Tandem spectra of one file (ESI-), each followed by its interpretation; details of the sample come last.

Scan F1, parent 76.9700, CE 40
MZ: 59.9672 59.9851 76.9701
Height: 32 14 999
Reads as inorganic or metal-containing ion. This scan alone may not settle the call. It comes off at 1252 s.

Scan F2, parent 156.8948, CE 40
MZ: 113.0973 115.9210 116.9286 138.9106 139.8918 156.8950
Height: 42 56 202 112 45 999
Reads as inorganic or metal-containing ion. The spectrum may be mixed. It comes off at 1252 s.

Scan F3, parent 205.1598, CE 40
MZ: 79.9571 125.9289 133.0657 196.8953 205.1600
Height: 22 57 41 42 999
Composition C14H21O-; not identified further. This scan alone may not settle the call. It comes off at 1252 s.

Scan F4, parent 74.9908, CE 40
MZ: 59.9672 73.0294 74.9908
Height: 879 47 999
Ion C2H3OS-, likely [M-H]- of C2H4OS; structure open. The spectrum may be mixed. It comes off at 1255 s.
Chance of each structure for C2H4OS [M-H]-: Thioacetic acid, CC(=O)S, p=49% | none of these, p=51%

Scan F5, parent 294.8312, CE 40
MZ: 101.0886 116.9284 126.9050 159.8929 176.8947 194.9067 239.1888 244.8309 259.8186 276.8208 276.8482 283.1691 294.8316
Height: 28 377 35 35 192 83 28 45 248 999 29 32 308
Reads as inorganic or metal-containing ion. It comes off at 1255 s.

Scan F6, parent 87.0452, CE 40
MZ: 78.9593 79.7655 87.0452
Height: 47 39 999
Ion formula probably C4H7O2-. This ion alone may not settle the call. It comes off at 1255 s.

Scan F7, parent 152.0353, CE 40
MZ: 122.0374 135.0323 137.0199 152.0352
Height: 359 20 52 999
Ion C7H6NO3-, likely [M-H]- of C7H7NO3; structure open. It comes off at 1256 s.

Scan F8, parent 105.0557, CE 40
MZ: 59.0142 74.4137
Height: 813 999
Composition C4H9O3-; not identified further. This scan alone may not settle the call. Some main peaks are unassigned, so the spectrum may be mixed. It comes off at 1256 s.

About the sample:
Mass spectrometer: Thermo Q Exactive HF-X Orbitrap
Preparation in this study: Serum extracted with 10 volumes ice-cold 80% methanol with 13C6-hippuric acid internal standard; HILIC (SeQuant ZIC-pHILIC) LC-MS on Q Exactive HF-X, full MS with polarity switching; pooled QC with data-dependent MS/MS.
This injection: method: negative ion data-dependent MS/MS; run type: pooled QC; chromatography: HILIC; SeQuant ZIC- pHILIC (150 x 2.1mm,5um); material: Blood (serum)
Study: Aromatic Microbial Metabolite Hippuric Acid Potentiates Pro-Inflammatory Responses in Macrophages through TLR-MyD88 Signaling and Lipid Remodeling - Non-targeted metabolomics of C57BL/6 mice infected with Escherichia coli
